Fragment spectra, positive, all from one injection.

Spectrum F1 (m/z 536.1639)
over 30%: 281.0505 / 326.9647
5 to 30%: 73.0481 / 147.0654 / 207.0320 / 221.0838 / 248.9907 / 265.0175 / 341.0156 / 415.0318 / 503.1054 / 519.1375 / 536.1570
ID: Likely siloxane background ion. (p = 0.95). Eluted at 36.1 min.

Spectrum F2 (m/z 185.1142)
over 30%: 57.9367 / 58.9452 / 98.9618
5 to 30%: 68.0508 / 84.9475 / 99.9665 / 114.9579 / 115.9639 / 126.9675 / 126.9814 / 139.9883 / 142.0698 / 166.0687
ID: Likely inorganic or metal-containing ion. (p = 0.80). Eluted at 36.1 min.

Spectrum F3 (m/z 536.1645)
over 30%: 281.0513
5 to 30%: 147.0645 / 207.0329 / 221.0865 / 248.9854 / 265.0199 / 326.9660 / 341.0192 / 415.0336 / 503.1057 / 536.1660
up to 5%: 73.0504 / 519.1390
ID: Likely siloxane background ion. (p = 0.95). Eluted at 36.2 min.

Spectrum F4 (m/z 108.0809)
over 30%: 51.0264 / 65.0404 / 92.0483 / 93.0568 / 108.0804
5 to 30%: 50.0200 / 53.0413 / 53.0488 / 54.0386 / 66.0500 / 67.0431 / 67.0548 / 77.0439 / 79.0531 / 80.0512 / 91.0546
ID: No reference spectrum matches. Formula: undetermined. Neutral losses: NH3 to 91.0546. Small ions: 91.0546 C7H7+. Often a marker: 91.0546 (benzyl or tropylium); isomers are possible. Eluted at 36.2 min.

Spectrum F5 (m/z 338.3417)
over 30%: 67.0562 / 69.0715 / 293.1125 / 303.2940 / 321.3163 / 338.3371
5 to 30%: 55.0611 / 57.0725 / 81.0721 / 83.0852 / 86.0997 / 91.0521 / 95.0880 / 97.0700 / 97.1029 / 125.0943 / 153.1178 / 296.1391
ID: Ion formula probably C22H44NO+. Some main peaks are unassigned, so the spectrum may be mixed. Eluted at 36.2 min.

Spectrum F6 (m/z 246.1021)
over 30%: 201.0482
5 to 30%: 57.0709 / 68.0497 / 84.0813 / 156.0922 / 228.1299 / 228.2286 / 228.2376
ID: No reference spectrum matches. Formula candidates: C15H17ClN+ 0.63. Top candidate: [M+H]+ of C15H16ClN. Under C15H17ClN+: main product ions: 201.0482 C13H10Cl+, 84.0813 C5H10N+, 68.0497 C4H6N+, 57.0709 C4H9+. Eluted at 36.3 min.

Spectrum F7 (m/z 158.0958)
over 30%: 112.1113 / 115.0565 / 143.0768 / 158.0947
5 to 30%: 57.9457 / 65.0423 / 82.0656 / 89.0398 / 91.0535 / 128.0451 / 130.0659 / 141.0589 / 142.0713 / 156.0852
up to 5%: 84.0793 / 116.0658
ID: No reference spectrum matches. Formula: undetermined. Neutral losses: C2H4 to 130.0659. Small ions: 130.0659 C9H8N+, 89.0398 C7H5+, 82.0656 C5H8N+. Often a marker: 130.0659 (indole methylene); isomers are possible. Eluted at 36.5 min.

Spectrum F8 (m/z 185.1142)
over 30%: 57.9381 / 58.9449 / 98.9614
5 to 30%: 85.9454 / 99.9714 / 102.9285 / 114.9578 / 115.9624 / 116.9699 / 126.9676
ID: Likely inorganic or metal-containing ion. (p = 0.80). Eluted at 36.5 min.

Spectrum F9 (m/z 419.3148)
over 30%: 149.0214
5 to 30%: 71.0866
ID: Ion C26H43O4+, likely [M+H]+ of C26H42O4; structure open. Some main peaks are unassigned, so the spectrum may be mixed. Eluted at 36.6 min.

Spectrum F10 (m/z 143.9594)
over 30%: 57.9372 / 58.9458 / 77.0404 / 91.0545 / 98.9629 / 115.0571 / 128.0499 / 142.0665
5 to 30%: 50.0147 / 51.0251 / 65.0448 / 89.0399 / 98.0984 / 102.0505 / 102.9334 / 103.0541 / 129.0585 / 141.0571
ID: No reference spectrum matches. Formula: undetermined. Eluted at 36.7 min.

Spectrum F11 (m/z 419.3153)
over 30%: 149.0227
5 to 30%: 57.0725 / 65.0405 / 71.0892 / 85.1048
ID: Ion formula probably C26H43O4+. This spectrum alone may not be enough to confirm it. (p = 0.66). Eluted at 36.9 min.
Fragment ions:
- 149.0227 C8H5O3+

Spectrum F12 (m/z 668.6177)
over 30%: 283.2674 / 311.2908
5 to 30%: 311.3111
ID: Ion formula probably C41H82NO5+. Eluted at 36.9 min.

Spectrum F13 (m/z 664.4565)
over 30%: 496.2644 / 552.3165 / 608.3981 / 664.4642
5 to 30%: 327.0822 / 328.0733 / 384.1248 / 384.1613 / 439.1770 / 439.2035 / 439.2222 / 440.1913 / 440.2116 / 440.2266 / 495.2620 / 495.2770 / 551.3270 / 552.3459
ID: Composition C42H64O4P+; not identified further. What was isolated is the M+1 isotope of that ion. Eluted at 36.9 min.

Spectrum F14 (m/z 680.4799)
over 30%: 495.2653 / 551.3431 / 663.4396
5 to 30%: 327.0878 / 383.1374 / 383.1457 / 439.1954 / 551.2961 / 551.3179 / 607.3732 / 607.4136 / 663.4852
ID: Ion formula probably C42H67NO4P+. A better scan would help confirm this. Eluted at 36.9 min.

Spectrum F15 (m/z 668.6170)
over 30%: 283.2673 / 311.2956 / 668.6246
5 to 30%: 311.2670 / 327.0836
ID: Composition C41H82NO5+; not identified further. Eluted at 37.0 min.

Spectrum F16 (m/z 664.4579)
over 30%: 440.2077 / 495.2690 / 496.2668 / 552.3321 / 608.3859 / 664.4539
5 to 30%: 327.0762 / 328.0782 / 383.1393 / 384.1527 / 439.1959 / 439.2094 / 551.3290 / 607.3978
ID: Ion formula probably C42H64O4P+. What was isolated is the M+1 isotope of that ion. Eluted at 37.1 min.

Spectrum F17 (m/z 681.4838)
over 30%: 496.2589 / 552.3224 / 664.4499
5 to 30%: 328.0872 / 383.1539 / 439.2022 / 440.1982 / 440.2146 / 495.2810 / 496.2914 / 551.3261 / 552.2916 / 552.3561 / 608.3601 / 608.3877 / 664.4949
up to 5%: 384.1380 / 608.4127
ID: Ion formula probably C42H67NO4P+. What was isolated is the M+1 isotope of that ion. (p = 0.88). Eluted at 37.1 min.

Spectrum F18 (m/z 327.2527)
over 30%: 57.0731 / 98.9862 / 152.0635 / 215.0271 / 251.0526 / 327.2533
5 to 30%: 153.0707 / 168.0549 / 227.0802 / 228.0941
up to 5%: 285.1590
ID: Ion formula probably C19H35O4+. This spectrum alone may not be enough to confirm it. Eluted at 37.3 min.

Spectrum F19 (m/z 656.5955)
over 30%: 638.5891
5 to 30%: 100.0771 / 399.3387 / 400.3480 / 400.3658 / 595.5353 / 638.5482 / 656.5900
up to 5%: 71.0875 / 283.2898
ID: Ion formula probably C39H79N2O5+. What was isolated is the M+1 isotope of that ion. Eluted at 37.6 min.

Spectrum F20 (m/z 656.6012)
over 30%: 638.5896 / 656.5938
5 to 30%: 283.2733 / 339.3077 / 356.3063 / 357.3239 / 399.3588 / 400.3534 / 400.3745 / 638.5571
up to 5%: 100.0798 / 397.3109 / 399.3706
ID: Composition C39H79N2O5+; not identified further. What was isolated is the M+1 isotope of that ion. Eluted at 37.6 min.

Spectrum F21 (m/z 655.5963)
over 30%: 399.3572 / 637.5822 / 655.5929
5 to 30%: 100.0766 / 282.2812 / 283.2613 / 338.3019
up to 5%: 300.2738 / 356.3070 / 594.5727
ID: Ion C39H79N2O5+, likely [M+H]+ of C39H78N2O5; structure open. Eluted at 37.7 min.

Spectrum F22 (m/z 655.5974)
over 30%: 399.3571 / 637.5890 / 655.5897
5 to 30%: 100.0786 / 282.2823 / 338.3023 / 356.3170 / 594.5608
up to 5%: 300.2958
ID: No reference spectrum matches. Formula candidates: C39H79N2O5+ 0.77. Top candidate: [M+H]+ of C39H78N2O5. Under C39H79N2O5+: fragments: 637.5890 C39H77N2O4+, 399.3571 C23H47N2O3+, 356.3170 C21H42NO3+. Neutral losses: H2O to 637.5890. Eluted at 37.7 min.

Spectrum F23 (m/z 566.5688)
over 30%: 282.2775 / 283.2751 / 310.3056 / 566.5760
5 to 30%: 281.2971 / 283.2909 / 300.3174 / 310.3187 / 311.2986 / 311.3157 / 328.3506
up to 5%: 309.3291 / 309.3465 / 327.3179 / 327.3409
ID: Composition C36H73N2O2+; not identified further. What was isolated is the M+1 isotope of that ion. Eluted at 38.8 min.

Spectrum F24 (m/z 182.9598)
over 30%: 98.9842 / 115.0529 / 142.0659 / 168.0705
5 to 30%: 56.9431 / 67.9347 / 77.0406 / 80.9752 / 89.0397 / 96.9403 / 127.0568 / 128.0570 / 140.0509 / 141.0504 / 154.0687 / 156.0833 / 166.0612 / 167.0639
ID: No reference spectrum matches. Formula: undetermined. Eluted at 39.0 min.

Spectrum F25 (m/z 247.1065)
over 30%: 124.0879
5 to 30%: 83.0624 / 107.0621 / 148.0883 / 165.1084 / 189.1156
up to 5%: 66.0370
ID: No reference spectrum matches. Formula candidates: C13H15N2O3+ 0.56. Top candidate: [M+H]+ of C13H14N2O3. Eluted at 39.5 min.

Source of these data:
Source given for the study: vinegar
MS platform: Agilent 5977B,  TripleTOF5600
Material: commercial vinegar
Project: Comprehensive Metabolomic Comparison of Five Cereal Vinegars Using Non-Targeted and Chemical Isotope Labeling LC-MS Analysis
